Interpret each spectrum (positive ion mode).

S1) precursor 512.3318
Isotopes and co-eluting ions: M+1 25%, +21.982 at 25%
++++, 60-100%: 104.1074 [C5H14NO+] 184.0740 [C5H15NO4P+]. ++, 5-25%: 86.0968 [C5H12N+] 494.3236 [C24H49NO7P+ loss of H2O] 512.3356 [C24H51NO8P+ (precursor)].
-> Tentatively the lipid LPC 16:0;O (C24H50NO8P, [M+H]+). Another ion of the same compound would help confirm this. Confidence 0.80. tR 1.7 min. Energy setting: 27.5.

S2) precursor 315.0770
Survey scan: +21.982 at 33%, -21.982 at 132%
++++, 60-100%: 315.0809 [C10H16N2NaO8+ (precursor)]. ++, 5-25%: 182.0426 [C6H9NNaO4+]. +, 0-5%: 77.0789 94.0339 257.0757.
-> Likely EDTA, O=C(O)CN(CCN(CC(=O)O)CC(=O)O)CC(=O)O (C10H16N2O8, [M+Na]+). Likely class: Carboxylic acids and derivatives. This scan alone may not settle the call. Confidence 0.73. tR 1.6 min. Energy setting: 27.5.
Candidates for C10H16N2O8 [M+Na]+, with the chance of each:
  EDTA, O=C(O)CN(CCN(CC(=O)O)CC(=O)O)CC(=O)O: 73%
  none of these: 27%

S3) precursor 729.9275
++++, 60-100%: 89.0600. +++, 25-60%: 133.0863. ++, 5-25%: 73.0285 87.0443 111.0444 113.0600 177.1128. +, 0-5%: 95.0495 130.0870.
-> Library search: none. No formula scored well. Fragments with one fitting formula: 89.0600 C4H9O2+, 87.0443 C4H7O2+, 73.0285 C3H5O2+. Commonly read as 89.0600 (polyethylene glycol unit), though other structures fit. The spectrum may be mixed. tR 1.5 min. Energy setting: 27.5.

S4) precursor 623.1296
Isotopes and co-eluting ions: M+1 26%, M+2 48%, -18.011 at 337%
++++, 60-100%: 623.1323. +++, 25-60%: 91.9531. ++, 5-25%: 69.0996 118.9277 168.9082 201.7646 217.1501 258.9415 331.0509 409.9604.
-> Reads as inorganic or metal-containing ion. Confidence 0.65. tR 1.7 min. Energy setting: 27.5.

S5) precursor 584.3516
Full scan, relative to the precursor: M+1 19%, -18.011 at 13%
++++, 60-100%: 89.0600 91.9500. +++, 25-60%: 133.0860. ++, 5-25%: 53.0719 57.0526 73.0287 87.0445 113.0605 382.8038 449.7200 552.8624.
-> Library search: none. No formula scored well. Fragments with one fitting formula: 89.0600 C4H9O2+, 87.0445 C4H7O2+, 73.0287 C3H5O2+. Commonly read as 89.0600 (polyethylene glycol unit), though other structures fit. tR 1.5 min. Energy setting: 27.5.

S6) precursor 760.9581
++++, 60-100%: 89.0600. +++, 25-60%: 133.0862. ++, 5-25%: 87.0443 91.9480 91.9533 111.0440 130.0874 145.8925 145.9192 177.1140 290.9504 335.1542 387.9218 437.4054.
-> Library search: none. No formula scored well. Fragments with one fitting formula: 130.0874 C6H12NO2+, 89.0600 C4H9O2+, 87.0443 C4H7O2+. Commonly read as 89.0600 (polyethylene glycol unit), though other structures fit. The spectrum may be mixed. tR 1.7 min. Energy setting: 27.5.

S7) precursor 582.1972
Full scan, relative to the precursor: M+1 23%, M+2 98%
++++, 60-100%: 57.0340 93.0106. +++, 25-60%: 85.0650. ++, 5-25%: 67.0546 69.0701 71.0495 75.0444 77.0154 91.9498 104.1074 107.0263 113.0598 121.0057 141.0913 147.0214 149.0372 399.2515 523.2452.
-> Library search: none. No formula scored well. Fragments with one fitting formula: 104.1074 C5H14NO+, 75.0444 C3H7O2+, 69.0701 C5H9+, 67.0546 C5H7+, 57.0340 C3H5O+. tR 1.7 min. Energy setting: 27.5.

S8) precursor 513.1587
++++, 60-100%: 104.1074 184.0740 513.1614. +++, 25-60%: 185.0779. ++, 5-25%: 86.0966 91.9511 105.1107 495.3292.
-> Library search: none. No formula scored well. Fragments with one fitting formula: 104.1074 C5H14NO+, 86.0966 C5H12N+. Commonly read as 104.1074 (choline), though other structures fit. The spectrum may be mixed. tR 1.6 min. Energy setting: 27.5.

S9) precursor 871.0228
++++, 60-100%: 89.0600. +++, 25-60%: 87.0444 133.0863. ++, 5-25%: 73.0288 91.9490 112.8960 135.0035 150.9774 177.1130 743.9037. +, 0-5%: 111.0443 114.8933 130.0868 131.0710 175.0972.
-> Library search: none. No formula scored well. Fragments with one fitting formula: 89.0600 C4H9O2+, 87.0444 C4H7O2+, 73.0288 C3H5O2+. Commonly read as 89.0600 (polyethylene glycol unit), though other structures fit. tR 1.3 min. Energy setting: 27.5.

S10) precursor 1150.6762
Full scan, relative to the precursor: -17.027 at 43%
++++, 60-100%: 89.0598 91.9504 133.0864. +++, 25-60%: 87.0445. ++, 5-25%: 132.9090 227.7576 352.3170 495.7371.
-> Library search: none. No formula scored well. Fragments with one fitting formula: 89.0598 C4H9O2+, 87.0445 C4H7O2+. Commonly read as 89.0598 (polyethylene glycol unit), though other structures fit. tR 1.5 min. Energy setting: 27.5.

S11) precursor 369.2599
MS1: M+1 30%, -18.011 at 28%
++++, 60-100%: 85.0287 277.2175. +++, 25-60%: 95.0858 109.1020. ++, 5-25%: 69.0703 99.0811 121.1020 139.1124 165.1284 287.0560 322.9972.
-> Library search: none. No formula scored well. Fragments with one fitting formula: 121.1020 C9H13+, 109.1020 C8H13+, 95.0858 C7H11+, 85.0287 C4H5O2+, 69.0703 C5H9+. tR 1.6 min. Energy setting: 27.5.

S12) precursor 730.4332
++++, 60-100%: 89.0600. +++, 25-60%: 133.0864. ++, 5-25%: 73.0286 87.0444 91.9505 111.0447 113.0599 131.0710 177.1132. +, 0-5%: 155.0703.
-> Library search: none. No formula scored well. Fragments with one fitting formula: 89.0600 C4H9O2+, 87.0444 C4H7O2+, 73.0286 C3H5O2+. Commonly read as 89.0600 (polyethylene glycol unit), though other structures fit. tR 1.5 min. Energy setting: 27.5.

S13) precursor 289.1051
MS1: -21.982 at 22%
++++, 60-100%: 187.0763 [C12H11O2+] 215.0704 [C13H11O3+ loss of C3H6O2] 219.1390 229.0864 [C14H13O3+ loss of C2H4O2] 247.0977 [C14H15O4+ loss of C2H2O] 289.1082 [C16H17O5+ (precursor)]. +++, 25-60%: 91.9486 91.9544 219.1033 [C13H15O3+ loss of C3H2O2] 261.1143 [C15H17O4+ loss of CO]. ++, 5-25%: 93.9924 123.0450 [C7H7O2+] 136.0628 167.0221 173.0601 [C11H9O2+] 254.0105.
-> Best ion formula, uncertain: C16H17O5+. Confidence 0.78. tR 1.7 min. Energy setting: 27.5.

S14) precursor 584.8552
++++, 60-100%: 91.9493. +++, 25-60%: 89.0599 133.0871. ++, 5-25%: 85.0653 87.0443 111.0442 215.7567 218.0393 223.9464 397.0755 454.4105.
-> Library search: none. No formula scored well. Fragments with one fitting formula: 133.0871 C6H13O3+, 89.0599 C4H9O2+, 87.0443 C4H7O2+. Commonly read as 133.0871 (polyethylene glycol unit), 89.0599 (polyethylene glycol unit), though other structures fit. tR 1.5 min. Energy setting: 27.5.

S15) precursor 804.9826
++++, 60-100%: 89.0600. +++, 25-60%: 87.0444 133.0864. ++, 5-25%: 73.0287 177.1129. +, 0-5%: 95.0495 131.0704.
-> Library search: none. No formula scored well. Fragments with one fitting formula: 89.0600 C4H9O2+, 87.0444 C4H7O2+, 73.0287 C3H5O2+. Commonly read as 89.0600 (polyethylene glycol unit), though other structures fit. The spectrum may be mixed. tR 1.3 min. Energy setting: 27.5.

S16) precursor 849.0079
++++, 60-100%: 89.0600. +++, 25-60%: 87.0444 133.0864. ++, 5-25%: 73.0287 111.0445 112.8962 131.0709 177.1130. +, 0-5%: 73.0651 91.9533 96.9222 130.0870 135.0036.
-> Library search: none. No formula scored well. Fragments with one fitting formula: 89.0600 C4H9O2+, 87.0444 C4H7O2+, 73.0287 C3H5O2+. Commonly read as 89.0600 (polyethylene glycol unit), though other structures fit. The spectrum may be mixed. tR 1.3 min. Energy setting: 27.5.

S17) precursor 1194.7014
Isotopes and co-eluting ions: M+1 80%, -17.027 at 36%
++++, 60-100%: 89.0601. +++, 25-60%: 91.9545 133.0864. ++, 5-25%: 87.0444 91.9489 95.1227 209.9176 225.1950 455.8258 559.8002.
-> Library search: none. No formula scored well. Fragments with one fitting formula: 89.0601 C4H9O2+, 87.0444 C4H7O2+. Commonly read as 89.0601 (polyethylene glycol unit), though other structures fit. tR 1.5 min. Energy setting: 27.5.

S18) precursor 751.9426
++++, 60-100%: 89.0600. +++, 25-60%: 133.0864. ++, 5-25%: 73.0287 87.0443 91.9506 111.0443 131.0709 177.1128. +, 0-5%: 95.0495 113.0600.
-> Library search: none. No formula scored well. Fragments with one fitting formula: 89.0600 C4H9O2+, 87.0443 C4H7O2+, 73.0287 C3H5O2+. Commonly read as 89.0600 (polyethylene glycol unit), though other structures fit. The spectrum may be mixed. tR 1.4 min. Energy setting: 27.5.

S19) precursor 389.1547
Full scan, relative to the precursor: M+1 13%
++++, 60-100%: 389.1582 [C19H26NaO7+ (precursor)]. ++, 5-25%: 357.1331 [C18H22NaO6+ loss of CH4O] 359.1478 [C18H24NaO6+ loss of CH2O]. +, 0-5%: 52.0718 81.9232 91.9494 101.9424 283.0956 315.1210 [C16H20NaO5+ loss of C3H6O2] 327.1219 329.1367 [C17H22NaO5+ loss of C2H4O2] 353.2298.
-> Best ion formula, uncertain: C19H26NaO7+. Confidence 0.78. tR 1.7 min. Energy setting: 27.5.

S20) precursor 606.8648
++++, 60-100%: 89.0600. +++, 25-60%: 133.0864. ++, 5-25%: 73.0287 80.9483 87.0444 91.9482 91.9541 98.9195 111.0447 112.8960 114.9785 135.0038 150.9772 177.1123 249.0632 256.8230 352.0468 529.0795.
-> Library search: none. No formula scored well. Fragments with one fitting formula: 89.0600 C4H9O2+, 87.0444 C4H7O2+, 73.0287 C3H5O2+. Commonly read as 89.0600 (polyethylene glycol unit), though other structures fit. tR 1.3 min. Energy setting: 27.5.

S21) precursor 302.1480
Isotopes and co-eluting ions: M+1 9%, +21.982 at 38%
++++, 60-100%: 227.1185 [C14H15N2O+ loss of C2H5NO2] 270.1245 [C15H16N3O2+ loss of CH4O] 302.1506 [C16H20N3O3+ (precursor)]. ++, 5-25%: 112.0999 158.0604 [C10H8NO+] 261.1469.
-> Best ion formula, uncertain: C16H20N3O3+. Confidence 0.74. tR 1.7 min. Energy setting: 27.5.

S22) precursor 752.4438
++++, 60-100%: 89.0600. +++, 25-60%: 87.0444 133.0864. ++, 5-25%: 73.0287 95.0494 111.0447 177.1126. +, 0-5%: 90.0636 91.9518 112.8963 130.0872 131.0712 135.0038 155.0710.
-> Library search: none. Candidate ion formulas, none certain: C36H66NO15+ (score 0.26, explains 76%). Fragments with one fitting formula: 89.0600 C4H9O2+, 87.0444 C4H7O2+, 73.0287 C3H5O2+. Commonly read as 89.0600 (polyethylene glycol unit), though other structures fit. The spectrum may be mixed. tR 1.3 min. Energy setting: 27.5.

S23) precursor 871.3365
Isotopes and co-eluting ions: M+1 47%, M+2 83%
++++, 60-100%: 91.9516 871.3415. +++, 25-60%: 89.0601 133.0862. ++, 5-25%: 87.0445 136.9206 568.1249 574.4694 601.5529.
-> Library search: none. No formula scored well. Fragments with one fitting formula: 89.0601 C4H9O2+, 87.0445 C4H7O2+. Commonly read as 89.0601 (polyethylene glycol unit), though other structures fit. tR 1.7 min. Energy setting: 27.5.

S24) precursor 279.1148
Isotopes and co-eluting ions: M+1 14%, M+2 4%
++++, 60-100%: 279.1172 [C14H19N2O2S+ (precursor)]. +++, 25-60%: 148.0432 [C5H10NO2S+]. ++, 5-25%: 116.0168 [C4H6NOS+]. +, 0-5%: 88.0217 [C3H6NS+] 116.0709 [C5H10NO2+] 132.0811 [C9H10N+] 247.0909 [C13H15N2OS+ loss of CH4O].
-> Best ion formula, uncertain: C14H19N2O2S+. Confidence 0.74. tR 1.7 min. Energy setting: 27.5.

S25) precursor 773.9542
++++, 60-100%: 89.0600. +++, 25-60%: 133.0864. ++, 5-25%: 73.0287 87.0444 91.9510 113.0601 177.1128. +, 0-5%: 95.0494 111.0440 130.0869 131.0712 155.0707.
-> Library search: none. No formula scored well. Fragments with one fitting formula: 89.0600 C4H9O2+, 87.0444 C4H7O2+, 73.0287 C3H5O2+. Commonly read as 89.0600 (polyethylene glycol unit), though other structures fit. The spectrum may be mixed. tR 1.5 min. Energy setting: 27.5.

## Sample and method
Source: Mus musculus
MS platform: Thermo Q Exactive Orbitrap
Treatment: dimethyl fumarate
Medium: high-fat diet
Material: blood plasma
This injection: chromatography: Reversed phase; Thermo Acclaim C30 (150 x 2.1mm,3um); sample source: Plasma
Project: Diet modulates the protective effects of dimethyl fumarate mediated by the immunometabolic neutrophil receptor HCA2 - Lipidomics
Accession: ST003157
